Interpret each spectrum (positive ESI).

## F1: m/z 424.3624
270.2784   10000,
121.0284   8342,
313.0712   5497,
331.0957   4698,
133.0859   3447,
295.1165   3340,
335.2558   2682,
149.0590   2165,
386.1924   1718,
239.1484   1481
Best ion formula, uncertain: C22H50NO6+. Elutes at 697 s.

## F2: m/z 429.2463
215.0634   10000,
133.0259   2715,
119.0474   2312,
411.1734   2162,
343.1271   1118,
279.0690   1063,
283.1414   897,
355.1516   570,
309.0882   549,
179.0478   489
Best ion formula, uncertain: C22H37O8+. This ion alone may not settle the call. Much of the strong signal is not assigned to this ion. Elutes at 704 s.

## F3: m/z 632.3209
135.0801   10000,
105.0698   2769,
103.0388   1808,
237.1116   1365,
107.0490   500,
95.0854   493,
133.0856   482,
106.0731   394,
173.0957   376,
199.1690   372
Fragments with one fitting formula: 135.0801 C9H11O+, 107.0490 C7H7O+, 105.0698 C8H9+, 103.0388 C4H7O3+. Candidate ion formulas, none certain: C37H46NO8+ (score 0.34, explains 93%). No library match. Elutes at 711 s.

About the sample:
Organism or sample type: Homo sapiens
Acquired on: LTQ Orbitrap Velos
Preparation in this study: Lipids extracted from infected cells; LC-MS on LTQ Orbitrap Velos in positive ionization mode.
Time: 0 h post-infection
Method: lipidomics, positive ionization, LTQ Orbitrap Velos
Dose: MOI 5
Treatment: mock infection
Strain: 2B4
Material: cells
Title: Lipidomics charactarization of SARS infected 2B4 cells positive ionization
